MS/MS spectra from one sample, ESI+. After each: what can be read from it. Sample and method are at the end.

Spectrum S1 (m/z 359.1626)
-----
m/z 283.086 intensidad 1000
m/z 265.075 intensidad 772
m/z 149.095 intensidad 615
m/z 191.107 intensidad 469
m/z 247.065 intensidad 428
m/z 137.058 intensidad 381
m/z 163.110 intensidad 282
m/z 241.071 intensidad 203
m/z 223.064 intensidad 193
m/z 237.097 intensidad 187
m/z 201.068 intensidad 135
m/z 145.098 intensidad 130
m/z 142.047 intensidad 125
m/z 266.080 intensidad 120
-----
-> No formula scored well. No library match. It comes off at 2.2 min.

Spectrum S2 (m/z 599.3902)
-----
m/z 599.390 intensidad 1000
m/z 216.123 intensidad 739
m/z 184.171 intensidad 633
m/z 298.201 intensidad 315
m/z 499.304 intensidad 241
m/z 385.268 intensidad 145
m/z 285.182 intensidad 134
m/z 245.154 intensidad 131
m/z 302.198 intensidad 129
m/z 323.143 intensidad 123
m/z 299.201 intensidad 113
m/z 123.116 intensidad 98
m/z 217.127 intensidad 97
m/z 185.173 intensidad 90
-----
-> Small ions: 123.116 C9H15+. No formula scored well. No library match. It comes off at 2.6 min.

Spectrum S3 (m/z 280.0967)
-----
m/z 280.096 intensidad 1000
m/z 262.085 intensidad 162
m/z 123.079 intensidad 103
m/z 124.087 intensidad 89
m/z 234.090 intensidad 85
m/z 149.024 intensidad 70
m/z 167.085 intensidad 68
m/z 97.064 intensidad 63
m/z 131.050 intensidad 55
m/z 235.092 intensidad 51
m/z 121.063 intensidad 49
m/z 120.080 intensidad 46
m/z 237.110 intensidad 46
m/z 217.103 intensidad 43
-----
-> Ion C17H14NO3+, likely [M+H]+ of C17H13NO3; structure open. It comes off at 2.6 min.

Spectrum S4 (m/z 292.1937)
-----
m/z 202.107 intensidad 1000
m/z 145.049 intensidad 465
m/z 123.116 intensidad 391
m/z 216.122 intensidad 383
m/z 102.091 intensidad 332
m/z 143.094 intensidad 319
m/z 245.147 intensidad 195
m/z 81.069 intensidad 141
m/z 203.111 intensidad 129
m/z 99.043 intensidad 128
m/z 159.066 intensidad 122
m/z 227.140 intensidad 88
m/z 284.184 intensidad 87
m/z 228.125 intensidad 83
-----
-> Small ions: 81.069 C6H9+. No formula scored well. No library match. It comes off at 2.7 min.

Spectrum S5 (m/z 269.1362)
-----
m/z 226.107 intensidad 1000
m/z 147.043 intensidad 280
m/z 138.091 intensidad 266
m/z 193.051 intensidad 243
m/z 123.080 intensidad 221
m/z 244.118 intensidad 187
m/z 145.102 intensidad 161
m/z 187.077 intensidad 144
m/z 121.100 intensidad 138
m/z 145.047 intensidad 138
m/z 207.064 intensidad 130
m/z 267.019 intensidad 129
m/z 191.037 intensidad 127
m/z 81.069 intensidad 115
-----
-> Small ions: 81.069 C6H9+. No formula scored well. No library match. It comes off at 2.8 min.

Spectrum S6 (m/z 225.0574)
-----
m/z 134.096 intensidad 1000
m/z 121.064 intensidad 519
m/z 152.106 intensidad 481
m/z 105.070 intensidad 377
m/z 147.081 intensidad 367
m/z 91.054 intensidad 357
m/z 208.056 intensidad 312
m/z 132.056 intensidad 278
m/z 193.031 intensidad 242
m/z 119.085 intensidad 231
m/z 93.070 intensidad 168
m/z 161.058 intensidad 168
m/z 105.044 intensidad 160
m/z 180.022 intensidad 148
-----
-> Losses from the precursor: CH4O to 193.031. Small ions: 119.085 C9H11+, 105.070 C8H9+, 93.070 C7H9+, 91.054 C7H7+. Possible markers: 91.054 (benzyl or tropylium). No formula scored well. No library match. It comes off at 2.9 min.

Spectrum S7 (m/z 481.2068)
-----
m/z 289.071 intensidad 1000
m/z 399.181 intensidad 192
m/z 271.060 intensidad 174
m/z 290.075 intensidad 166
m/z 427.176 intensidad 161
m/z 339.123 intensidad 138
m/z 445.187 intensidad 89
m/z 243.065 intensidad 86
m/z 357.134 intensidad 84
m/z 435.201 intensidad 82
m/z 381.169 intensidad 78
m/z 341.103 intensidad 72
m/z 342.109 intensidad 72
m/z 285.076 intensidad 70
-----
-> Reads as metal adduct ion. It comes off at 2.9 min.

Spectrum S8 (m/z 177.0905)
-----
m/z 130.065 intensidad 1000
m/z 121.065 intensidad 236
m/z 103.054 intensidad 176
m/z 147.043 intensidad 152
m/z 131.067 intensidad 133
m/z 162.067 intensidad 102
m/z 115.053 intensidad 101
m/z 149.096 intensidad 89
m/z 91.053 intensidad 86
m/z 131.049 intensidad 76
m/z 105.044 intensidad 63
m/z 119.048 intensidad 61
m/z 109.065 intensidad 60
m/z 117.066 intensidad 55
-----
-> Ion formula probably C11H13O2+. Some main peaks are unassigned, so the spectrum may be mixed. It comes off at 3.1 min.

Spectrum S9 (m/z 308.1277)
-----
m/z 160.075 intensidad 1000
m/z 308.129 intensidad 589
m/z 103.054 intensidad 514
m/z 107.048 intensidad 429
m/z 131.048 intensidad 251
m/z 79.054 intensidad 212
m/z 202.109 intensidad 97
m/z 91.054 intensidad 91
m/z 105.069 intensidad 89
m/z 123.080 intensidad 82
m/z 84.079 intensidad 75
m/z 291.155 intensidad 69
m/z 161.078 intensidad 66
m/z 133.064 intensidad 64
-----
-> Ion formula probably C19H18NO3+. It comes off at 3.1 min.
Ranked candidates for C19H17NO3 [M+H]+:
  CN(C=Cc1ccccc1)C(=O)OC1=CC(O)c2ccccc21: 0.07
  Cc1ccc2c(c1)C(O)(CC(=O)C=Cc1ccccc1)C(=O)N2: 0.04
  something else: 0.89
Annotated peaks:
  308.129 C19H18NO3+ precursor
  160.075 C10H10NO+
  133.064 C9H9O+
  131.048 C9H7O+
  123.080 C8H11O+
  107.048 C7H7O+
  105.069 C8H9+
  103.054 C8H7+
  91.054 C7H7+
  79.054 C6H7+

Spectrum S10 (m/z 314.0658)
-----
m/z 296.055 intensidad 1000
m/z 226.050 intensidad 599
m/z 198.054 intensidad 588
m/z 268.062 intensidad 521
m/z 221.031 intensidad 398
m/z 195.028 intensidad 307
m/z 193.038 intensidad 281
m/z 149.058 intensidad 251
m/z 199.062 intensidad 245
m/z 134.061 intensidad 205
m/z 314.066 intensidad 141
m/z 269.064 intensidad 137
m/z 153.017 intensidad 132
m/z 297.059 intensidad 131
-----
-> Ion C16H12NO6+, likely [M+H]+ of C16H11NO6; structure open. It comes off at 3.3 min.
Annotated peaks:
  314.066 C16H12NO6+ precursor
  296.055 C16H10NO5+
  226.050 C13H8NO3+
  198.054 C12H8NO2+
  195.028 C9H7O5+
  153.017 C7H5O4+
  134.061 C8H8NO+

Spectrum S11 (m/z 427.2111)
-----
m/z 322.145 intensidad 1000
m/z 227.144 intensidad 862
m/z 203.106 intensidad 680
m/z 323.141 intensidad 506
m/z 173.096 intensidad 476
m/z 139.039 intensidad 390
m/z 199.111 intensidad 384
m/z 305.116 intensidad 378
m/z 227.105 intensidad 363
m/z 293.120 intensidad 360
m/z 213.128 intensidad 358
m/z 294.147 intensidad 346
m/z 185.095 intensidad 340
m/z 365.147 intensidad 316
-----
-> No formula scored well. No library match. It comes off at 3.4 min.

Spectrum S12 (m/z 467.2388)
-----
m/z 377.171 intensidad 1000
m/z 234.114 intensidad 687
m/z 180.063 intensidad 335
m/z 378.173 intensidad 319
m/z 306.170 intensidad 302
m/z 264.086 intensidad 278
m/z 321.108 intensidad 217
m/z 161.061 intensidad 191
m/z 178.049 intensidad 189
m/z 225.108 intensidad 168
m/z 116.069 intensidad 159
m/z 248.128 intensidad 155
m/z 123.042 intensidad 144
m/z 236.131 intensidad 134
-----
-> Small ions: 116.069 C5H10NO2+. No formula scored well. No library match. It comes off at 3.4 min.

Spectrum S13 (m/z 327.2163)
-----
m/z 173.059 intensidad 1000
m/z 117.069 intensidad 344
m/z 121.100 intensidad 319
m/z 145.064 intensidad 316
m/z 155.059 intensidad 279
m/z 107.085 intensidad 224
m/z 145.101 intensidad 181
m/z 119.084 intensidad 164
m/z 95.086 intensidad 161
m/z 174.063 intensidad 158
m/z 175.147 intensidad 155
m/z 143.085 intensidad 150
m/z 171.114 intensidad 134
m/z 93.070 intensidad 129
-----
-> Ion formula probably C18H31O5+. The call may need more than this one scan. It comes off at 3.6 min.
Annotated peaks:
  175.147 C13H19+
  173.059 C11H9O2+
  145.101 C11H13+
  145.064 C10H9O+
  143.085 C11H11+
  121.100 C9H13+
  119.084 C9H11+
  117.069 C9H9+
  107.085 C8H11+
  95.086 C7H11+
  93.070 C7H9+

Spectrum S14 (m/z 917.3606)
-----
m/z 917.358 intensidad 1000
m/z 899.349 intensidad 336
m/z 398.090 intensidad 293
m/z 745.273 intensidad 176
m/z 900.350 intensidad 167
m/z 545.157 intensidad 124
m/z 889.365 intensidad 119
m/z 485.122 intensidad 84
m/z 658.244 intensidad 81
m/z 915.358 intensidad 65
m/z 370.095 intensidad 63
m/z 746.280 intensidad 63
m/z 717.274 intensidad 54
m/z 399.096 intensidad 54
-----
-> Ion formula probably C41H54N10NaO11S+. It comes off at 3.6 min.
Annotated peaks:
  917.358 C41H54N10NaO11S+ precursor
  899.349 C41H52N10NaO10S+
  889.365 C40H54N10NaO10S+

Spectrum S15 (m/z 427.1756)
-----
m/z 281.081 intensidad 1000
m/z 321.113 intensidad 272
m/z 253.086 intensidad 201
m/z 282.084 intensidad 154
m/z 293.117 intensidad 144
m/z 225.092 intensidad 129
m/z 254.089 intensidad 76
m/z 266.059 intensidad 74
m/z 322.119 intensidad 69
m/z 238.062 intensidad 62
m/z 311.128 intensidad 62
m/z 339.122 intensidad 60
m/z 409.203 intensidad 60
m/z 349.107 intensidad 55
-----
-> Ion formula probably C24H27O7+. This scan alone may not settle the call. It comes off at 3.6 min.
Annotated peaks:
  349.107 C21H17O5+
  339.122 C20H19O5+
  321.113 C20H17O4+
  311.128 C19H19O4+
  293.117 C19H17O3+
  281.081 C17H13O4+
  253.086 C16H13O3+
  225.092 C15H13O2+

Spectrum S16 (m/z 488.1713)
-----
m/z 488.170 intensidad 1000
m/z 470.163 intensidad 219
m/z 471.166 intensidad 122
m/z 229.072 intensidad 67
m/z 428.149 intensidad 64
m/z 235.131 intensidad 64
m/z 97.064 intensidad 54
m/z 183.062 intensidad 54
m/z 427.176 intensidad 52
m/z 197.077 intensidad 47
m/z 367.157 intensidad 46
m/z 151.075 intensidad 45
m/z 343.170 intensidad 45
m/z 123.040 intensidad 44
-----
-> Losses from the precursor: C2H4O2 to 428.149. No formula scored well. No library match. It comes off at 3.6 min.

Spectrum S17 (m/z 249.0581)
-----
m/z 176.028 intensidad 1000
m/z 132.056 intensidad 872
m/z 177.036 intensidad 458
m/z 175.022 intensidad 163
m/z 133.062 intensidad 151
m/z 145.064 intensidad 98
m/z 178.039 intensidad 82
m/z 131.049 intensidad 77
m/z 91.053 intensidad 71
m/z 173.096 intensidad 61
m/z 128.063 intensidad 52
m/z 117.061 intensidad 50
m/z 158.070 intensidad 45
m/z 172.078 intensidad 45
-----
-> Ion formula probably C13H13O3S+. It comes off at 3.6 min.
Annotated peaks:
  177.036 C10H9OS+
  175.022 C10H7OS+
  173.096 C12H13O+
  145.064 C10H9O+
  131.049 C9H7O+
  91.053 C7H7+

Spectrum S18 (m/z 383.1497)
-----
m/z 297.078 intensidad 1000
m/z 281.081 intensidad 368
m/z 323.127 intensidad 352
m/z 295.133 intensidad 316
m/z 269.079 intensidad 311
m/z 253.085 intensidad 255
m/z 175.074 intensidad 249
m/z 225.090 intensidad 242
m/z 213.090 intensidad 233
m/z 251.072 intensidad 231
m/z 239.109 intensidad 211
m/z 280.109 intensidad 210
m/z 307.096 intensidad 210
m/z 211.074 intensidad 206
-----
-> Ion C22H23O6+, likely [M+H]+ of C22H22O6; structure open. It comes off at 3.7 min.
Annotated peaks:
  323.127 C20H19O4+
  307.096 C19H15O4+
  295.133 C19H19O3+
  281.081 C17H13O4+
  269.079 C16H13O4+
  253.085 C16H13O3+
  225.090 C15H13O2+
  213.090 C14H13O2+
  211.074 C14H11O2+
  175.074 C11H11O2+

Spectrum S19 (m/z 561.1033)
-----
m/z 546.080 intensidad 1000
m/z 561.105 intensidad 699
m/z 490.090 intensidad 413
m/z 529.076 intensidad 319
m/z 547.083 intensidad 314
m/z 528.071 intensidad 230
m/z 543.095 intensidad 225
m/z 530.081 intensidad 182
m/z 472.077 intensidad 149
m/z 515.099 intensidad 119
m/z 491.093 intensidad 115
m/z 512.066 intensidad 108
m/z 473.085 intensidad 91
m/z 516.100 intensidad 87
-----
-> Ion C29H21O12+, likely [M+H]+ of C29H20O12; structure open. It comes off at 3.7 min.
Annotated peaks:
  561.105 C29H21O12+ precursor
  529.076 C28H17O11+
  515.099 C28H19O10+
  473.085 C26H17O9+

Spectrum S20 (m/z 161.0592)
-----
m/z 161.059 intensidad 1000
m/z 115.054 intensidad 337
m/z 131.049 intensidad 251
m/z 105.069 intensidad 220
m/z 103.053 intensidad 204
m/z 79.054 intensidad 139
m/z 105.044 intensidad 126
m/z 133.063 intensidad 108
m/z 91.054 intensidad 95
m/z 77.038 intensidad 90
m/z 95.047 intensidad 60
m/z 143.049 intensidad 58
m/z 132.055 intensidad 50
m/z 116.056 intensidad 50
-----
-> Ion C10H9O2+, likely [M+H]+ of C10H8O2; structure open. It comes off at 3.8 min.
Ranked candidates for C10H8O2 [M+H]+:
  6-Methylcoumarin, Cc1ccc2oc(=O)ccc2c1: 0.21
  7-Methylcoumarin, Cc1ccc2ccc(=O)oc2c1: 0.10
  something else: 0.69
Annotated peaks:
  161.059 C10H9O2+ precursor
  143.049 C10H7O+
  133.063 C9H9O+
  131.049 C9H7O+
  115.054 C9H7+
  105.069 C8H9+
  103.053 C8H7+
  91.054 C7H7+
  79.054 C6H7+
  77.038 C6H5+

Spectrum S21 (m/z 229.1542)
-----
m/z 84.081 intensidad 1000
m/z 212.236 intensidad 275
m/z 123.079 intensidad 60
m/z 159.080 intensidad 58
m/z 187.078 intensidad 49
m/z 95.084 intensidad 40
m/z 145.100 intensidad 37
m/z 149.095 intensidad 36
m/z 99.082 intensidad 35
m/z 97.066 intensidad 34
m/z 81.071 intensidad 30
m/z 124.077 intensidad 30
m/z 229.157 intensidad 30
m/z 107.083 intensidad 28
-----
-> Ion C11H21N2O3+, likely [M+H]+ of C11H20N2O3; structure open. Likely class: Carboxylic acids and derivatives. It comes off at 4.1 min.
Annotated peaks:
  123.079 C8H11O+
  84.081 C5H10N+

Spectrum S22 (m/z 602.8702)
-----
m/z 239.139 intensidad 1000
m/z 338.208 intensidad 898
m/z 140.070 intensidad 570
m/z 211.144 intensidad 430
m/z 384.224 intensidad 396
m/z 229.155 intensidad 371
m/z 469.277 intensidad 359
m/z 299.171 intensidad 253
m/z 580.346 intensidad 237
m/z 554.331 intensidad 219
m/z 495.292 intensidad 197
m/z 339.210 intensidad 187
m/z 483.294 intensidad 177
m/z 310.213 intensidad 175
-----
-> No formula scored well. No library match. It comes off at 4.1 min.

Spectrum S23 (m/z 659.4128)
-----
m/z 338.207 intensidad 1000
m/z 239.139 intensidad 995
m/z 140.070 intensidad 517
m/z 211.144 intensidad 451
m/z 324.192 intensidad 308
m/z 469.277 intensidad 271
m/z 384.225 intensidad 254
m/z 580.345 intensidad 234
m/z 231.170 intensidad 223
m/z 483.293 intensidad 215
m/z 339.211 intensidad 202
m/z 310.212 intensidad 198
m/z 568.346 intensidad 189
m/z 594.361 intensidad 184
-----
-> Losses from the precursor: C3H9NO2 to 568.346. No formula scored well. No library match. It comes off at 4.4 min.

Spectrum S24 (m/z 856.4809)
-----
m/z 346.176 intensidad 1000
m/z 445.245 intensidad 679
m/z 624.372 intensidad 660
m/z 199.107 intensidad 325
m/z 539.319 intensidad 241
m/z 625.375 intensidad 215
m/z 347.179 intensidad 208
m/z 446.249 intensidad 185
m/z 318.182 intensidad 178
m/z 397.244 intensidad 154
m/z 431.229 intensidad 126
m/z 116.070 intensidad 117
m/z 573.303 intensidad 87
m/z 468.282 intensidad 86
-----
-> Small ions: 116.070 C5H10NO2+. No formula scored well. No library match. It comes off at 4.7 min.

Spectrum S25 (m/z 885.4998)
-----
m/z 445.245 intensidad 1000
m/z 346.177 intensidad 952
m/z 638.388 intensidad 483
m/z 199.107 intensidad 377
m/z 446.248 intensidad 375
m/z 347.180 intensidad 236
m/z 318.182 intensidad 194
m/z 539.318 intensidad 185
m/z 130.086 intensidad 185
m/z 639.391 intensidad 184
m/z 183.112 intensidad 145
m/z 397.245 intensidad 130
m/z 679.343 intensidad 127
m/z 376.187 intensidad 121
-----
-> No formula scored well. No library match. It comes off at 4.8 min.

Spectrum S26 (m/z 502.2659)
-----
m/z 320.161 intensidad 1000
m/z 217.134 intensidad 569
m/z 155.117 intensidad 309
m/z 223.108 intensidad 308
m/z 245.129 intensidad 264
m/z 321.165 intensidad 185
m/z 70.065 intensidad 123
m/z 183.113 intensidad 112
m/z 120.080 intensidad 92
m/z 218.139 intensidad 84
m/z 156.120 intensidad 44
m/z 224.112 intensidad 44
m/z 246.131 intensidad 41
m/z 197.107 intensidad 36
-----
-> Small ions: 120.080 C8H10N+, 70.065 C4H8N+. No formula scored well. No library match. It comes off at 5.1 min.

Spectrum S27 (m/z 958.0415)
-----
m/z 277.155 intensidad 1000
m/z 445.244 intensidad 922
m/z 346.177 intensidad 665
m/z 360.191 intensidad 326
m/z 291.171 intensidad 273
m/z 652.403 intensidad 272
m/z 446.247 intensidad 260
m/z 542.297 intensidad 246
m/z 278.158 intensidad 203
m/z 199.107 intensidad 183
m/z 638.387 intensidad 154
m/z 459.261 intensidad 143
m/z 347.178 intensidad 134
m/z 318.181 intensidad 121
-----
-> No formula scored well. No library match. It comes off at 5.6 min.

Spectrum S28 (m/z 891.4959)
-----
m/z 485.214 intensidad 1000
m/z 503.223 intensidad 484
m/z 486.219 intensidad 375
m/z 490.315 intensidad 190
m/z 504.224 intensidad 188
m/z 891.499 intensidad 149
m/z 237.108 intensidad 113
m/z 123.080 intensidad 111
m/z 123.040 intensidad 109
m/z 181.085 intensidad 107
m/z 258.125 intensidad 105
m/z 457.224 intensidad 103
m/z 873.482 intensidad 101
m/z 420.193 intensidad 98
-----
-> Ion formula probably C46H67N8O10+. Likely class: Peptidomimetics. It comes off at 6.0 min.
Ranked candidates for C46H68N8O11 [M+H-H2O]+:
  CCCCCC=CC=CC(O)CCCCCCCC(=O)NC(CCC(N)=O)C(=O)NC1C(=O)NCCC(=O)NC(Cc2c[nH]c3ccccc23)C(=O)NC(CO)C(=O)NCC(=O)OC1C: 0.30
  something else: 0.70
Annotated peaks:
  891.499 C46H67N8O10+ precursor
  873.482 C46H65N8O9+
  258.125 C19H16N+
  181.085 C10H13O3+
  123.080 C8H11O+

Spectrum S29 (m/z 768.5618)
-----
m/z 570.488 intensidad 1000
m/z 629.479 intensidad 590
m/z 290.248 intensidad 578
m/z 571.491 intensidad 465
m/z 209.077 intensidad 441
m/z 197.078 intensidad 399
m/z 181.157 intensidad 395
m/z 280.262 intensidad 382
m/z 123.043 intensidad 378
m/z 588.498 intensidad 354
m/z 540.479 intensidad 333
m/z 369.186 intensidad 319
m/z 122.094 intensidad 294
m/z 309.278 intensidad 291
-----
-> Ion formula probably C43H78NO10+. It comes off at 6.2 min.
Annotated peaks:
  588.498 C37H66NO4+
  570.488 C37H64NO3+
  540.479 C36H62NO2+
  309.278 C20H37O2+
  290.248 C19H32NO+
  280.262 C18H34NO+
  181.157 C12H21O+

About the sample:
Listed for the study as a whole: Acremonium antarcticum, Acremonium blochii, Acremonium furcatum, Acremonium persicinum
MS platform: impact HD
Study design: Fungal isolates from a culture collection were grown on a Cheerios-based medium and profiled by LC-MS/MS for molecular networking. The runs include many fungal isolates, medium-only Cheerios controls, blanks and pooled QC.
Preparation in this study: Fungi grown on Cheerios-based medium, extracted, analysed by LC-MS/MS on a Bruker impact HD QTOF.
This injection: method: LC-MS/MS, Bruker impact HD; medium: Cheerios-based medium
Study: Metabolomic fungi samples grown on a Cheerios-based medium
